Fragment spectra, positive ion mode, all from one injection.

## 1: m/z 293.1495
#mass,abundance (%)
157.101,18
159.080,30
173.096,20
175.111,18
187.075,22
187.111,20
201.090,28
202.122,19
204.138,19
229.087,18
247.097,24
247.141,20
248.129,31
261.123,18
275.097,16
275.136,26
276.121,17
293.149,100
Ion formula C15H21N2O4+; adduct and structure open. A better scan would help confirm this. RT 3.1 min.

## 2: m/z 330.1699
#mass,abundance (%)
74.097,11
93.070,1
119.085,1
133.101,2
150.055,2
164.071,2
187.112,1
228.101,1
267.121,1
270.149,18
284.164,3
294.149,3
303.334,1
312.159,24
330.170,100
Ion formula C19H24NO4+; adduct and structure open. Estimated probability 1.00. RT 3.1 min.
Peaks: 330.170: C19H24NO4+ (precursor); 294.149: C19H20NO2+; 270.149: C17H20NO2+; 187.112: C13H15O+; 164.071: C9H10NO2+; 150.055: C8H8NO2+; 133.101: C10H13+; 119.085: C9H11+; 93.070: C7H9+; 74.097: C4H12N+

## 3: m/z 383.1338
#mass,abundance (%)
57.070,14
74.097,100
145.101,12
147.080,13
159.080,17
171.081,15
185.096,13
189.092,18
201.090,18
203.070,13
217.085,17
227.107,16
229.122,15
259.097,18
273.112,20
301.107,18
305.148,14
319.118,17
Ion C18H23O9+, likely [M+H]+ of C18H22O9; structure open. Estimated probability 0.88. RT 3.0 min.
Peaks: 319.118: C17H19O6+; 301.107: C17H17O5+; 273.112: C16H17O4+; 259.097: C15H15O4+; 229.122: C15H17O2+; 227.107: C15H15O2+; 203.070: C12H11O3+; 189.092: C12H13O2+; 185.096: C13H13O+; 171.081: C12H11O+; 159.080: C11H11O+; 147.080: C10H11O+; 145.101: C11H13+; 57.070: C4H9+

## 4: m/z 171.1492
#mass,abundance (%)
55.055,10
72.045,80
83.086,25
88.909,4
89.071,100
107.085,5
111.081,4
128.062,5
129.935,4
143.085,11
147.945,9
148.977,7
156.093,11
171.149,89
Tentatively 3-Cyclohexyl-1,1-dimethylurea, CN(C)C(=O)NC1CCCCC1 (C9H18N2O, [M+H]+). Estimated probability 0.54. RT 3.1 min.
Ranked candidates for C9H18N2O [M+H]+: 3-Cyclohexyl-1,1-dimethylurea, CN(C)C(=O)NC1CCCCC1 54%; not listed 46%
Peaks: 171.149: C9H19N2O+ (precursor); 111.081: C7H11O+; 107.085: C8H11+; 89.071: C3H9N2O+; 83.086: C6H11+; 72.045: C3H6NO+; 55.055: C4H7+

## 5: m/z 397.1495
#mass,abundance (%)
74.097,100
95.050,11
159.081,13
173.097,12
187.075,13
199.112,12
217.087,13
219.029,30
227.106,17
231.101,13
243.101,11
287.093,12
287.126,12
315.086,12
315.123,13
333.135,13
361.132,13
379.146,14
Ion C19H25O9+, likely [M+H]+ of C19H24O9; structure open. RT 3.3 min.

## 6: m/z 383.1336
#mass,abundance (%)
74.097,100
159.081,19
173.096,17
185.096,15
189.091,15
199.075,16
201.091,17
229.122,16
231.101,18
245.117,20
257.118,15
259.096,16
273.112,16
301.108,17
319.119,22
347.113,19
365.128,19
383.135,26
Ion C18H23O9+, likely [M+H]+ of C18H22O9; structure open. Estimated probability 0.89. RT 3.3 min.
Peaks: 383.135: C18H23O9+ (precursor); 347.113: C18H19O7+; 319.119: C17H19O6+; 301.108: C17H17O5+; 257.118: C16H17O3+; 231.101: C14H15O3+; 229.122: C15H17O2+; 201.091: C13H13O2+; 199.075: C13H11O2+; 189.091: C12H13O2+; 185.096: C13H13O+; 173.096: C12H13O+; 159.081: C11H11O+

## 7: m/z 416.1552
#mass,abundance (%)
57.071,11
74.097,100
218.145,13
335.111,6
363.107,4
Best ion formula, uncertain: C18H26NO10+. A better scan would help confirm this. Estimated probability 0.87. RT 3.0 min.
Peaks: 57.071: C4H9+

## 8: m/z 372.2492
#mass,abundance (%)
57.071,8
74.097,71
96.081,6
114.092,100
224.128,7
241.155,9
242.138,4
Ion C18H34N3O5+, likely [M+H]+ of C18H33N3O5; structure open. Class: Fatty Acyls. A better scan would help confirm this. Estimated probability 0.71. RT 3.2 min.
Peaks: 241.155: C12H21N2O3+; 224.128: C12H18NO3+; 114.092: C6H12NO+; 96.081: C6H10N+; 74.097: C4H12N+; 57.071: C4H9+

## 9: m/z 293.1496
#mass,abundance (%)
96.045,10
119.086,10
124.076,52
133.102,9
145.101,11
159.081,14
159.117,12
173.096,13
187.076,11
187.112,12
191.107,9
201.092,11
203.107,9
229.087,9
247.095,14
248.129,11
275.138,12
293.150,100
Best ion formula, uncertain: C15H21N2O4+. A better scan would help confirm this. Estimated probability 0.82. RT 3.3 min.
Peaks: 293.150: C15H21N2O4+ (precursor); 248.129: C14H18NO3+; 229.087: C14H13O3+; 203.107: C13H15O2+; 201.092: C13H13O2+; 191.107: C12H15O2+; 187.112: C13H15O+; 187.076: C12H11O2+; 173.096: C12H13O+; 159.117: C12H15+; 159.081: C11H11O+; 145.101: C11H13+; 133.102: C10H13+; 124.076: C7H10NO+; 119.086: C9H11+; 96.045: C5H6NO+

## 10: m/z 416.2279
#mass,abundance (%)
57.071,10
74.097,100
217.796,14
Small ions: 74.097 C4H12N+, 57.071 C4H9+. Formula candidates: C20H34NO8+, score 0.64. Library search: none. RT 3.1 min.

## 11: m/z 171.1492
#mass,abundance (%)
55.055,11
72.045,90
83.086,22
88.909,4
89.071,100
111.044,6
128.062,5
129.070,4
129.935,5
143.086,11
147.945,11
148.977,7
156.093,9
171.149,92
Ion C9H19N2O+, likely [M+H]+ of C9H18N2O; structure open. Estimated probability 0.88. RT 3.3 min.
Ranked candidates for C9H18N2O [M+H]+: 3-Cyclohexyl-1,1-dimethylurea, CN(C)C(=O)NC1CCCCC1 14%; not listed 86%
Peaks: 171.149: C9H19N2O+ (precursor); 89.071: C3H9N2O+; 83.086: C6H11+; 72.045: C3H6NO+; 55.055: C4H7+

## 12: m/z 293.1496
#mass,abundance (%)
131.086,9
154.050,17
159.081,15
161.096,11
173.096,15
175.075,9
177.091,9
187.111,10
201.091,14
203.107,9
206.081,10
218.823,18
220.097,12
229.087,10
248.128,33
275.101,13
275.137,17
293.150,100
Best ion formula, uncertain: C15H21N2O4+. Estimated probability 0.82. RT 2.9 min.
Peaks: 293.150: C15H21N2O4+ (precursor); 229.087: C14H13O3+; 220.097: C12H14NO3+; 206.081: C11H12NO3+; 203.107: C13H15O2+; 201.091: C13H13O2+; 173.096: C12H13O+; 161.096: C11H13O+; 159.081: C11H11O+; 154.050: C7H8NO3+; 131.086: C10H11+

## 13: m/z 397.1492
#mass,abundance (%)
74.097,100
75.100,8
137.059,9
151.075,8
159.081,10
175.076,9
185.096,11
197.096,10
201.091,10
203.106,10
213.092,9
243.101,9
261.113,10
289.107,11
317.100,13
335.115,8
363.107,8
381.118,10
Ion C19H25O9+, likely [M+H]+ of C19H24O9; structure open. Much of the strong signal is not assigned to this ion. RT 3.0 min.

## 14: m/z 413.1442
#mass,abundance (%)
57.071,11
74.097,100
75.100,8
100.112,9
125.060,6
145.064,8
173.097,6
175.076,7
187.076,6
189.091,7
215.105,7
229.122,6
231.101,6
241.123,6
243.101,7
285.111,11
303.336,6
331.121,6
Ion formula C19H25O10+; adduct and structure open. A better scan would help confirm this. Much of the strong signal is not assigned to this ion. RT 3.2 min.

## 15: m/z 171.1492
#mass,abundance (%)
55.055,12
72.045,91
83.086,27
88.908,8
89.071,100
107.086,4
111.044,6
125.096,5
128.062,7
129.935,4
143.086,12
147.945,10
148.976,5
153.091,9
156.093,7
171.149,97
Ion C9H19N2O+, likely [M+H]+ of C9H18N2O; structure open. Estimated probability 0.89. RT 3.0 min.
Ranked candidates for C9H18N2O [M+H]+: 3-Cyclohexyl-1,1-dimethylurea, CN(C)C(=O)NC1CCCCC1 48%; not listed 52%
Peaks: 171.149: C9H19N2O+ (precursor); 125.096: C8H13O+; 107.086: C8H11+; 89.071: C3H9N2O+; 83.086: C6H11+; 72.045: C3H6NO+; 55.055: C4H7+

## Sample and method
Source given for the study: environmental samples
Mass spectrometer: Q Exactive
Preparation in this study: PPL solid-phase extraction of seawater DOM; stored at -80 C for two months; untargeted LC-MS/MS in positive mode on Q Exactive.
Setting: CTD cast seawater
Method: LC-MS/MS positive mode, Q Exactive
Material: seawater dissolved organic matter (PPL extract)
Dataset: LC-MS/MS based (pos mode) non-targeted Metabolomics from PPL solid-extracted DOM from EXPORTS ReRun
